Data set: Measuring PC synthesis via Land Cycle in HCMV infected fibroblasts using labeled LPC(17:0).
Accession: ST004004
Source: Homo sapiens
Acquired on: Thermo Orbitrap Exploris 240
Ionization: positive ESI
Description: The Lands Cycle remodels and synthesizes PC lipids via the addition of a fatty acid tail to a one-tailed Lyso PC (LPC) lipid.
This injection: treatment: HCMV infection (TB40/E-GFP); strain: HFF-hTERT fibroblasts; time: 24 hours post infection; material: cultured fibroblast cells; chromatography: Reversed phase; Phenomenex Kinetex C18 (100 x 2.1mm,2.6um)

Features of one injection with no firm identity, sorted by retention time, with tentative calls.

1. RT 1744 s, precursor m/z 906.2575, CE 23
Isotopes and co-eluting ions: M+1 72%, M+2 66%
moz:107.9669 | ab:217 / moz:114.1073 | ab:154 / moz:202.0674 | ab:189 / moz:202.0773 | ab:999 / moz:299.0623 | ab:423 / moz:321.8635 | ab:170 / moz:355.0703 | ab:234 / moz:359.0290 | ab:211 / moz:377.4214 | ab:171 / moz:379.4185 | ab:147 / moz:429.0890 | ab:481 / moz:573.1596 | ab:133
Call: Likely siloxane background ion. A better scan would help confirm this. Confidence 0.93.

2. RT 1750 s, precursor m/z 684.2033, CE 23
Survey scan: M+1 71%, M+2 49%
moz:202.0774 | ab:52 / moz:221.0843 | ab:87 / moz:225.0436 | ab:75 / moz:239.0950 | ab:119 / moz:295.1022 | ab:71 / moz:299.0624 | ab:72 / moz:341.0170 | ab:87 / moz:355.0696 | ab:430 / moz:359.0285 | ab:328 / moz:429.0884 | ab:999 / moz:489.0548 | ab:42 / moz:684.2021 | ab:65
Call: Likely siloxane background ion. Confidence 0.95.

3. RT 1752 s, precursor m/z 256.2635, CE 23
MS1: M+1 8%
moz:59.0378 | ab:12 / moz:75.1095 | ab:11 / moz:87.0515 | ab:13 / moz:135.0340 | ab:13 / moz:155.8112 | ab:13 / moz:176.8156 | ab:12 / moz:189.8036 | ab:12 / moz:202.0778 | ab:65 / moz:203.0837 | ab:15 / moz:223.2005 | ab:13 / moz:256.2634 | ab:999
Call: Composition C16H34NO+; not identified further. A better scan would help confirm this.

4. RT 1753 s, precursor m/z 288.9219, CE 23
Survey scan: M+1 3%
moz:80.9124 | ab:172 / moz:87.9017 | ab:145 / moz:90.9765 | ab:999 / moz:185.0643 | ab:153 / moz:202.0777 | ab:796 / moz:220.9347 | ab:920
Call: Likely inorganic or metal-containing ion. A better scan would help confirm this. Confidence 0.78.

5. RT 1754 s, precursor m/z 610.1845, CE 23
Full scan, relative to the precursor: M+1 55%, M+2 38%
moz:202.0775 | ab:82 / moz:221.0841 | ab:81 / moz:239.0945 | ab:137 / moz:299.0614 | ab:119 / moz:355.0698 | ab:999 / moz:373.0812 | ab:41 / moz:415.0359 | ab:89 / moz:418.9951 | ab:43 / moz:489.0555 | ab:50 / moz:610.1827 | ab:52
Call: Likely siloxane background ion. Confidence 0.95.

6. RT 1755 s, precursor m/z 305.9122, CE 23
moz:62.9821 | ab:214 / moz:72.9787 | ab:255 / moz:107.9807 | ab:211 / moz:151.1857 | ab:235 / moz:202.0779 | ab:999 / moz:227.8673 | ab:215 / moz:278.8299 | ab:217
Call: Likely inorganic or metal-containing ion. Confidence 0.65.

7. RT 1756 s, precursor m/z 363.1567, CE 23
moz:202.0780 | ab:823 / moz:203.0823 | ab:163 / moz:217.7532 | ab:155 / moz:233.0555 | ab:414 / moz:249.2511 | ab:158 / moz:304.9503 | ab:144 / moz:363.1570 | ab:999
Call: Tentative composition C21H24NaO4+. This ion alone may not settle the call.

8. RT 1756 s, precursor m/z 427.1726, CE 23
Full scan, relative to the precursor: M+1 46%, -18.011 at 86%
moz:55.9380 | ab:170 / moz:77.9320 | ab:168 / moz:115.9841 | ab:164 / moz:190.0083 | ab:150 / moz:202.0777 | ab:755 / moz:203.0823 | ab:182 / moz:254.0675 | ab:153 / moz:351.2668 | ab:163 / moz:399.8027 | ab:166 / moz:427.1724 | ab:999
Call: Tentative composition C22H28NaO7+. This ion alone may not settle the call.

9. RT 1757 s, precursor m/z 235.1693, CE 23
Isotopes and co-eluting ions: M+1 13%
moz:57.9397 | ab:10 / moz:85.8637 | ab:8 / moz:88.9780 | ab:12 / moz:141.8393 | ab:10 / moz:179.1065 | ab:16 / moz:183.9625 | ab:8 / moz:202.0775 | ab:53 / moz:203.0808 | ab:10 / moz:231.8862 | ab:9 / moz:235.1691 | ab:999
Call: Tentative composition C15H23O2+.

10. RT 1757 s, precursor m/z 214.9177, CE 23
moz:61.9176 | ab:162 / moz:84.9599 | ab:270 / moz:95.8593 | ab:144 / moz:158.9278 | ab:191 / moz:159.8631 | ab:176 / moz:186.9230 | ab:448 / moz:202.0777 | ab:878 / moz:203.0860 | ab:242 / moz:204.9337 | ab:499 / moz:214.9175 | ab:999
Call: Likely inorganic or metal-containing ion. A better scan would help confirm this. Confidence 0.78.

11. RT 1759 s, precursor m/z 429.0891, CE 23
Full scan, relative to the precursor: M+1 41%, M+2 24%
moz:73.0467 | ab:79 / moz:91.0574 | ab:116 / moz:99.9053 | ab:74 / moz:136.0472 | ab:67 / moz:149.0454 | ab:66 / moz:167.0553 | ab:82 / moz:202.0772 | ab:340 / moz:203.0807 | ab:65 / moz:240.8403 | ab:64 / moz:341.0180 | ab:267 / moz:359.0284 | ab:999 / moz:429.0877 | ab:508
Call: Likely siloxane background ion. Confidence 0.95.

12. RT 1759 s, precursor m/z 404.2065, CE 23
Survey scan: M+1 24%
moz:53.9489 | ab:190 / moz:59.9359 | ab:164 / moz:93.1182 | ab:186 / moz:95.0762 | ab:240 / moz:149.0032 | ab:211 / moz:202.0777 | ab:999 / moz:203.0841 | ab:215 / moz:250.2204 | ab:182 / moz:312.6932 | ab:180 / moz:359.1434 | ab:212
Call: Tentative composition C22H30NO6+. This ion alone may not settle the call. Much of the strong signal is not assigned to this ion.

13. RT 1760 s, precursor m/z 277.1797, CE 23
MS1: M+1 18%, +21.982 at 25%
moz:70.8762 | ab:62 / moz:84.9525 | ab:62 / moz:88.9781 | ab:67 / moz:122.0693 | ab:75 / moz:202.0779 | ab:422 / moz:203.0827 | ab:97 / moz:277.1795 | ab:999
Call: Tentative composition C17H25O3+. A better scan would help confirm this.

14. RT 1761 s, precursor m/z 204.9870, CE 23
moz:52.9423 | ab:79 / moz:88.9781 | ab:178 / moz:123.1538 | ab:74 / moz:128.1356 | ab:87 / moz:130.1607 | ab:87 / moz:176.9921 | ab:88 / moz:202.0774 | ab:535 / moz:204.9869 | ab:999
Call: Likely inorganic or metal-containing ion. A better scan would help confirm this. Confidence 0.78.

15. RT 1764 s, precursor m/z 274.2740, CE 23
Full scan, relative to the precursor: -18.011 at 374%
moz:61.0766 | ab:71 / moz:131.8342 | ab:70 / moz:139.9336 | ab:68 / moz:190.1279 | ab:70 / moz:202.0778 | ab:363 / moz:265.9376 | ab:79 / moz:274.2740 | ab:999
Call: Tentative composition C16H36NO2+.

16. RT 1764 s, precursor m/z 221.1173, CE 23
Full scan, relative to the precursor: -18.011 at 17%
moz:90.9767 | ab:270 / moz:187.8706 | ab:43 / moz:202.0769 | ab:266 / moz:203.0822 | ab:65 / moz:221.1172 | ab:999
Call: Tentative composition C13H17O3+. May be an in-source fragment.

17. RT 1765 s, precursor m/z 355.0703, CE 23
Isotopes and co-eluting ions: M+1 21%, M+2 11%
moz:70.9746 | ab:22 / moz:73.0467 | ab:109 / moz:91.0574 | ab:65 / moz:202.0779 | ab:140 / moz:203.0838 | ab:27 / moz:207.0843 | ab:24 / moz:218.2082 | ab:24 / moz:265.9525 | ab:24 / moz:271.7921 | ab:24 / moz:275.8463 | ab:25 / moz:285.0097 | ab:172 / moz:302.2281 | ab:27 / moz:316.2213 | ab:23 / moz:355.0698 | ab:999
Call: Likely siloxane background ion. Confidence 0.95.

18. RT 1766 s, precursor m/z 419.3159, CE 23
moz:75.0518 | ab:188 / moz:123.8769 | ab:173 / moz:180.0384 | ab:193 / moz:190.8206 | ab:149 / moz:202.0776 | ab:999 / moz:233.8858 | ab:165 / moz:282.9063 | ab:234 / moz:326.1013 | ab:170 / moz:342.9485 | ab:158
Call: Tentative composition C26H43O4+. Much of the strong signal is not assigned to this ion. The spectrum may be mixed.

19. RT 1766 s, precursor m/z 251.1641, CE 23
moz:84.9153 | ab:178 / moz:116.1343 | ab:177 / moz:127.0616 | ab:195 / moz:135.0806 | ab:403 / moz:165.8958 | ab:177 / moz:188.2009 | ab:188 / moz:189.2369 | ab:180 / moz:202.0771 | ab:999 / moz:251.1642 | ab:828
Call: Composition C15H23O3+; not identified further. A better scan would help confirm this.

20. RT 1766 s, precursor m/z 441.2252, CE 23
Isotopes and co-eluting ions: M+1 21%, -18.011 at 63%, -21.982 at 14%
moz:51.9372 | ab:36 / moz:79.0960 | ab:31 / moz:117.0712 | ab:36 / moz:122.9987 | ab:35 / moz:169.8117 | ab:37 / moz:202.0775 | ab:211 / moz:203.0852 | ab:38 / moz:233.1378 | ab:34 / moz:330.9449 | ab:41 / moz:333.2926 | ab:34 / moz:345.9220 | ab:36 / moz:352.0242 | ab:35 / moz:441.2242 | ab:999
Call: Tentative composition C24H34NaO6+. A better scan would help confirm this.

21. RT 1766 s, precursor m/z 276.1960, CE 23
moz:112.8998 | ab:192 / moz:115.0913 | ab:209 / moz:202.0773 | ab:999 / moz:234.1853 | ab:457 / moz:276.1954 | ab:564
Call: Tentative composition C17H26NO2+. Much of the strong signal is not assigned to this ion.

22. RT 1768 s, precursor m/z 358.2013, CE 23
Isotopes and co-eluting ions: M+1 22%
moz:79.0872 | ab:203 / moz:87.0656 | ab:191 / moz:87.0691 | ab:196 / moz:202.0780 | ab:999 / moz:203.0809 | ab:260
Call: Tentative composition C21H28NO4+. A better scan would help confirm this. Much of the strong signal is not assigned to this ion.
